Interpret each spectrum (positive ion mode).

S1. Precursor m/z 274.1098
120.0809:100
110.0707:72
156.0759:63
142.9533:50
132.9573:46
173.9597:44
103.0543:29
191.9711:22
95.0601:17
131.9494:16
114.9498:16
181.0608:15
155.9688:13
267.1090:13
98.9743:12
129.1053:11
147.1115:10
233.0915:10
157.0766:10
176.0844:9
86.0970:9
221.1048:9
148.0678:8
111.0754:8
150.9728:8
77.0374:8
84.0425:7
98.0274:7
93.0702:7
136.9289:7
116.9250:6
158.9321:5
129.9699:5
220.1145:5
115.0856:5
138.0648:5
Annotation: Low-mass fragments fit 120.0809 C8H10N+, 103.0543 C8H7+, 95.0601 C5H7N2+, 93.0702 C7H9+, 86.0970 C5H12N+. Commonly read as 120.0809 (phenylalanine immonium), though other structures fit. No formula scored well. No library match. RT 50 s.

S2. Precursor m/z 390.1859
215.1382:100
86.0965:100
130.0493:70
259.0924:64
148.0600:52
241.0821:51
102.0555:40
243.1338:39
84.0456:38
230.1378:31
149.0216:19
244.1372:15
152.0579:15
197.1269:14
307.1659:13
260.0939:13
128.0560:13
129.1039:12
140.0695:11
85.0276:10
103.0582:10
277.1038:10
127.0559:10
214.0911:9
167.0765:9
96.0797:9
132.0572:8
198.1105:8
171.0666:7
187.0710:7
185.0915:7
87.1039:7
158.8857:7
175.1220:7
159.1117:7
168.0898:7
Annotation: [M+H]+ of C16H27N3O8; a weak lead is Glu-Leu-Glu, CC(C)CC(NC(=O)C(N)CCC(=O)O)C(=O)NC(CCC(=O)O)C(=O)O or something close to it. RT 48 s.
Annotated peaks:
- 259.0924: C10H15N2O6+ loss of C6H13NO2
- 243.1338: C11H19N2O4+ loss of C5H9NO4
- 241.0821: C10H13N2O5+ loss of C6H15NO3
- 230.1378: C11H20NO4+ loss of C5H8N2O4
- 215.1382: C10H19N2O3+ loss of C6H9NO5
- 214.0911: C6H16NO7+ loss of C10H12N2O
- 198.1105: C10H16NO3+ loss of C6H12N2O5
- 197.1269: C10H17N2O2+ loss of C6H11NO6
- 187.0710: C7H11N2O4+
- 185.0915: C8H13N2O3+
- 175.1220: C11H15N2+
- 159.1117: C7H15N2O2+
- 152.0579: C7H8N2O2+•
- 148.0600: C5H10NO4+
- 140.0695: C7H10NO2+
- 130.0493: C5H8NO3+
- 102.0555: C4H8NO2+
- 96.0797: C6H10N+
- 86.0965: C5H12N+
- 85.0276: C4H5O2+

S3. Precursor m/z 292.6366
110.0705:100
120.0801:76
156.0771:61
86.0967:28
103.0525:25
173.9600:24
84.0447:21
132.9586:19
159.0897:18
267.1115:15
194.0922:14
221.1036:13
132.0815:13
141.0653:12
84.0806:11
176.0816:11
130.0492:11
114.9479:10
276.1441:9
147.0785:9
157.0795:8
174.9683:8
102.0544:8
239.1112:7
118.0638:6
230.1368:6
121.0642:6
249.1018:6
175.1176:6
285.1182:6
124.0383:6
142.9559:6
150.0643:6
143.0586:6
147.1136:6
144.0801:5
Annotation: Low-mass fragments fit 86.0967 C5H12N+, 84.0806 C5H10N+, 84.0447 C4H6NO+. Commonly read as 86.0967 (leucine or isoleucine immonium), 84.0447 (glutamate or glutamine fragment), though other structures fit. No formula scored well. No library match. RT 38 s.

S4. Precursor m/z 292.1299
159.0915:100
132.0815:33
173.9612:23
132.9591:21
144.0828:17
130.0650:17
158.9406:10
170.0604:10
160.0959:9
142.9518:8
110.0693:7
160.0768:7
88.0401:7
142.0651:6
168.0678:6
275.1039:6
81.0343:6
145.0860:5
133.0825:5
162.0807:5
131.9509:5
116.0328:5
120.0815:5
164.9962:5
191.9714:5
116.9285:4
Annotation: Likely Trp-Ser, NC(Cc1c[nH]c2ccccc12)C(=O)NC(CO)C(=O)O or a close isomer (C14H17N3O4, [M+H]+). Class: Carboxylic acids and derivatives. RT 61 s.
Annotated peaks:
- 170.0604: C11H8NO+ loss of C3H10N2O3
- 159.0915: C10H11N2+ loss of C4H7NO4
- 142.0651: C10H8N+ loss of C4H10N2O4
- 130.0650: C9H8N+ loss of C5H10N2O4
- 116.0328: C4H6NO3+ loss of C10H12N2O
- 88.0401: C3H6NO2+
- 81.0343: C5H5O+
Structure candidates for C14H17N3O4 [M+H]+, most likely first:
- Trp-Ser, NC(Cc1c[nH]c2ccccc12)C(=O)NC(CO)C(=O)O 0.74
- none of these 0.26

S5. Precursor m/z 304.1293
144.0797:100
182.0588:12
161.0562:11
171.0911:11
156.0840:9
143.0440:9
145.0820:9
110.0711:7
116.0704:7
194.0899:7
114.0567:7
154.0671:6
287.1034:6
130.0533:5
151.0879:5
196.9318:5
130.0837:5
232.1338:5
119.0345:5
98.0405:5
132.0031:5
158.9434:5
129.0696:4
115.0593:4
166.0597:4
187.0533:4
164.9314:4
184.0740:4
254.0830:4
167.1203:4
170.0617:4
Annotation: Best ion formula, uncertain: C15H18N3O4+. A better scan would help confirm this. RT 106 s.
Annotated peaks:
- 287.1034: C15H15N2O4+ loss of NH3
- 232.1338: C14H18NO2+ loss of CN2O2
- 184.0740: C12H10NO+ loss of C3H8N2O3
- 182.0588: C12H8NO+ loss of C3H10N2O3
- 171.0911: C11H11N2+ loss of C4H7NO4
- 166.0597: C7H8N3O2+ loss of C8H10O2
- 144.0797: C10H10N+ loss of C5H8N2O4
- 143.0440: C5H7N2O3+ loss of C10H11NO
- 129.0696: C10H9+ loss of C5H9N3O4
- 119.0345: C4H7O4+ loss of C11H11N3
- 116.0704: C5H10NO2+ loss of C10H8N2O2
- 110.0711: C5H8N3+ loss of C10H10O4

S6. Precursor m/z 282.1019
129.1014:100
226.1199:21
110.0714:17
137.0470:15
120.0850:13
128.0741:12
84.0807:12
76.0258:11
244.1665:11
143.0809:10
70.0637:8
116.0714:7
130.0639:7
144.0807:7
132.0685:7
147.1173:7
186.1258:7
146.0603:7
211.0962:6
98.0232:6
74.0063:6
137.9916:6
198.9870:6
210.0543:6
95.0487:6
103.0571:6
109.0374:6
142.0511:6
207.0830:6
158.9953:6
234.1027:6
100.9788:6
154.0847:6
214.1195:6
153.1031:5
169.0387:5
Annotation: Low-mass fragments fit 147.1173 C11H15+, 144.0807 C10H10N+, 98.0232 C4H4NO2+, 84.0807 C5H10N+, 70.0637 C4H8N+. No formula scored well. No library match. RT 71 s.

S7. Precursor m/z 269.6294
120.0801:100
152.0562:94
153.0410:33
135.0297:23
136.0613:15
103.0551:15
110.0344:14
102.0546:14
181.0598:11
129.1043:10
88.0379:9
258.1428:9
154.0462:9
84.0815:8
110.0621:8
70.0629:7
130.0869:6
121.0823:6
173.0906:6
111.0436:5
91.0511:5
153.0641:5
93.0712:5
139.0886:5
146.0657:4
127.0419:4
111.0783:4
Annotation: No formula scored well. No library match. RT 45 s.

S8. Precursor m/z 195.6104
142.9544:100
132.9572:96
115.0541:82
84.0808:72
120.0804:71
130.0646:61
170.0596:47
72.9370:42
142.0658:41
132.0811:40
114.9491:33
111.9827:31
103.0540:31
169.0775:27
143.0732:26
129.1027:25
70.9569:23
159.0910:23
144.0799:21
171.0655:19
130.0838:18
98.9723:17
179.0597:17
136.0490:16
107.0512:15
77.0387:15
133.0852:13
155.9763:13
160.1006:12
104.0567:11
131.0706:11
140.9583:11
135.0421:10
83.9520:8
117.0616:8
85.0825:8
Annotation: No formula scored well. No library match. RT 75 s.

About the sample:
Sample origin: Pseudomonas aeruginosa
Mass spectrometer: impact
Study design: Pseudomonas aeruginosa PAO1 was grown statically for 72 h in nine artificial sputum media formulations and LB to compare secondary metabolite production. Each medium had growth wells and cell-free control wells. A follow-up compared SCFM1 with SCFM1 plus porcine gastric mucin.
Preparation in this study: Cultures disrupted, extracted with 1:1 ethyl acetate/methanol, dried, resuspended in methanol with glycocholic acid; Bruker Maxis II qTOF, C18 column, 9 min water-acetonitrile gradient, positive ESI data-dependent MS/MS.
Sample: time: 72 h; porcine gastric mucin % w/v: 1; setting: static 24-well plate, 37 C; medium: ASMDM artificial sputum medium; strain: PAO1
Title: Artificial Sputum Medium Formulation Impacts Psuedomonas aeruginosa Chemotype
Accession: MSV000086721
